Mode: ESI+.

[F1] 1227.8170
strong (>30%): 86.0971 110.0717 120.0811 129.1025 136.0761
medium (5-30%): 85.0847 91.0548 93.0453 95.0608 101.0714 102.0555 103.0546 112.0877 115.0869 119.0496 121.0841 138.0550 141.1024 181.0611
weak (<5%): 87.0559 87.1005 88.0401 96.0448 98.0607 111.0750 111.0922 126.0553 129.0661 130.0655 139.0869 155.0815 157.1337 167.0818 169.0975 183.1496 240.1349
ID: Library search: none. No formula scored well. Low-mass fragments fit 136.0761 C8H10NO+, 120.0811 C8H10N+, 115.0869 C5H11N2O+, 112.0877 C5H10N3+, 110.0717 C5H8N3+, 103.0546 C8H7+, 102.0555 C4H8NO2+, 101.0714 C4H9N2O+, 95.0608 C5H7N2+, 93.0453 C5H5N2+, 91.0548 C7H7+, 86.0971 C5H12N+. Commonly read as 136.0761 (tyrosine immonium), 120.0811 (phenylalanine immonium), 110.0717 (histidine immonium), though other structures fit. It comes off at 357 s.

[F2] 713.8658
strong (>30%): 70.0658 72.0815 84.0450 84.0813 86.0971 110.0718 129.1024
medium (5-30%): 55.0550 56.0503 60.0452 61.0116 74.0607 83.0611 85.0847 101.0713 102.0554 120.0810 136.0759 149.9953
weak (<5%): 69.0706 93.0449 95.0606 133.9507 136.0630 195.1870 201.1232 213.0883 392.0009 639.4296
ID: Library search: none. No formula scored well. Low-mass fragments fit 120.0810 C8H10N+, 110.0718 C5H8N3+, 102.0554 C4H8NO2+, 101.0713 C4H9N2O+, 86.0971 C5H12N+, 84.0813 C5H10N+, 84.0450 C4H6NO+, 83.0611 C4H7N2+, 74.0607 C3H8NO+, 72.0815 C4H10N+, 70.0658 C4H8N+, 60.0452 C2H6NO+, 56.0503 C3H6N+, 55.0550 C4H7+. Commonly read as 110.0718 (histidine immonium), 86.0971 (leucine or isoleucine immonium), 84.0813 (lysine or pipecolate immonium), though other structures fit. It comes off at 359 s.

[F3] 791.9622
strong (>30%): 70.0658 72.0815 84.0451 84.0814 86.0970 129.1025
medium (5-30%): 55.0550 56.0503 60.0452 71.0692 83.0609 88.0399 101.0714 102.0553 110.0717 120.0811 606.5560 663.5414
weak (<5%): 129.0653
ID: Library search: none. No formula scored well. Low-mass fragments fit 120.0811 C8H10N+, 110.0717 C5H8N3+, 102.0553 C4H8NO2+, 101.0714 C4H9N2O+, 88.0399 C3H6NO2+, 86.0970 C5H12N+, 84.0814 C5H10N+, 84.0451 C4H6NO+, 83.0609 C4H7N2+, 72.0815 C4H10N+, 70.0658 C4H8N+, 60.0452 C2H6NO+, 56.0503 C3H6N+, 55.0550 C4H7+. Commonly read as 120.0811 (phenylalanine immonium), 110.0717 (histidine immonium), 86.0970 (leucine or isoleucine immonium), though other structures fit. It comes off at 363 s.

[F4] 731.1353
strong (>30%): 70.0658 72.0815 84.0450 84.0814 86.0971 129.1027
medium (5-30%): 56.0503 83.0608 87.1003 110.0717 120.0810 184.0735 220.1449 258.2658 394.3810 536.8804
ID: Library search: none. No formula scored well. Low-mass fragments fit 129.1027 C6H13N2O+, 120.0810 C8H10N+, 110.0717 C5H8N3+, 86.0971 C5H12N+, 84.0814 C5H10N+, 84.0450 C4H6NO+, 83.0608 C4H7N2+, 72.0815 C4H10N+, 70.0658 C4H8N+, 56.0503 C3H6N+. Commonly read as 110.0717 (histidine immonium), 84.0814 (lysine or pipecolate immonium), 84.0450 (glutamate or glutamine fragment), though other structures fit. It comes off at 364 s.

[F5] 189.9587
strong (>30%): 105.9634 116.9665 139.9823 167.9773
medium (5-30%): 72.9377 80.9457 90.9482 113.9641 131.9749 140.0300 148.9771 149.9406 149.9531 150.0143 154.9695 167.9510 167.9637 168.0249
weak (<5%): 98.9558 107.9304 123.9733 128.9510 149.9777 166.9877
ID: Likely inorganic or metal-containing ion. (p = 0.80). It comes off at 377 s.

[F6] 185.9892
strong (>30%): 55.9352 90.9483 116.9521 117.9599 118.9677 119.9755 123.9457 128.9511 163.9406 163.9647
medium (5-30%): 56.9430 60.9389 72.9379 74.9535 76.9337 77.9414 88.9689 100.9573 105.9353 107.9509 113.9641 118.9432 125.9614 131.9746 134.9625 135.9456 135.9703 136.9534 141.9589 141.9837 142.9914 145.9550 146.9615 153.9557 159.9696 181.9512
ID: Likely inorganic or metal-containing ion. (p = 0.80). It comes off at 378 s.

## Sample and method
Organism or sample type: Mus musculus
Mass spectrometer: Q Exactive Plus
Study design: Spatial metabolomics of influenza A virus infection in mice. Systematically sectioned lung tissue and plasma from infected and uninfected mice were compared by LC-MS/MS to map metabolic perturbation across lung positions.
Material: lung tissue
Treatment: influenza A virus infection
Health: influenza
Method: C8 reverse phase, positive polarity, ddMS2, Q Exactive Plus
Latitude and longitude as deposited: 35.19 N, 97.44 W
Extract: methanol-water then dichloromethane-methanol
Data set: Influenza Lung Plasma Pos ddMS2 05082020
